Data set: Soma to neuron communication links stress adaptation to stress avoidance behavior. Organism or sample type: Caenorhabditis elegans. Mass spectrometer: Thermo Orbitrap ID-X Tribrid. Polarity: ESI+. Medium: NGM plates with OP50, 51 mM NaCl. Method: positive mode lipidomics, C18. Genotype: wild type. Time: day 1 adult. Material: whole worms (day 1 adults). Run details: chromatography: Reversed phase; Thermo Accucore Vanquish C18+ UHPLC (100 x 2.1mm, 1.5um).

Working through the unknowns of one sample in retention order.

{"SpectrumId": "F1", "PrecursorMz": 759.6367, "Energy": 30, "RetentionTimeS": 923, "ms2": [[619.555, 6], [618.553, 79], [617.552, 8], [184.073, 100, "C5H15NO4P+"], [109.101, 5, "C8H13+"], [97.101, 4, "C7H13+"], [95.085, 8, "C7H11+"], [83.085, 5, "C6H11+"], [81.070, 4, "C6H9+"]]}
-> Probably SM 38:1;O2, C43H87N2O6P, as [M+H]+. The spectrum may be mixed.

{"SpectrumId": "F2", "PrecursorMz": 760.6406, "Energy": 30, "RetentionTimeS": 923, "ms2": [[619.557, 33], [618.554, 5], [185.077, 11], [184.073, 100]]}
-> Lipid SM 38:1;O2 (C43H87N2O6P, [M+H]+); chains and positions are not fixed. The selected precursor is its M+1 isotope peak. The spectrum may be mixed.

{"SpectrumId": "F3", "PrecursorMz": 318.1911, "Energy": 30, "RetentionTimeS": 923, "Charge": "1+", "ms2": [[199.898, 42], [99.044, 100, "C5H7O2+"], [97.066, 43, "C6H9O+"], [95.085, 43, "C7H11+"], [73.085, 39]]}
-> Ion formula probably C15H28NO6+.

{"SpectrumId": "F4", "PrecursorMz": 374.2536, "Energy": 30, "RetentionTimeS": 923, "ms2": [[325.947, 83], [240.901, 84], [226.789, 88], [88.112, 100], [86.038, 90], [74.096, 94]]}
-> Ion formula probably C19H36NO6+. This scan alone may not settle the call. Much of the strong signal is not assigned to this ion. The spectrum may be mixed.

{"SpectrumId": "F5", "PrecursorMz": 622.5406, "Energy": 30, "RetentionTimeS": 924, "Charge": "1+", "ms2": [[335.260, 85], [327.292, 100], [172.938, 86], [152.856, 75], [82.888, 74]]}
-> Ion formula probably C38H72NO5+. Much of the strong signal is not assigned to this ion.

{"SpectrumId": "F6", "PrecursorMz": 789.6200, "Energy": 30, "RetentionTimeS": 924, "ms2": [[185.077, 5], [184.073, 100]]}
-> Lipid PC 36:1 (C44H86NO8P, [M+H]+); chains and positions are not fixed. The selected precursor is its M+1 isotope peak. The spectrum may be mixed.

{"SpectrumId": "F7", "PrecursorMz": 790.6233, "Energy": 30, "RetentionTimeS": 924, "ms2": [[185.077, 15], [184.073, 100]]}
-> Probably PC 36:1, C44H86NO8P, as [M+H]+. The selected precursor is its M+2 isotope peak. The spectrum may be mixed.

{"SpectrumId": "F8", "PrecursorMz": 810.5980, "Energy": 30, "RetentionTimeS": 924, "Charge": "1+", "ms2": [[754.551, 4], [753.556, 83], [752.551, 19], [643.691, 4], [643.566, 41, "C42H75O4+"], [629.566, 100], [628.563, 27, "C39H75NNaO3+"], [607.557, 8], [184.073, 27], [170.058, 9], [146.982, 38, "C2H5NaO4P+"], [109.101, 4, "C8H13+"], [95.085, 4, "C7H11+"], [87.100, 5], [86.096, 21, "C5H12N+"]]}
-> Composition C44H86NNaO8P+; not identified further. This scan alone may not settle the call.
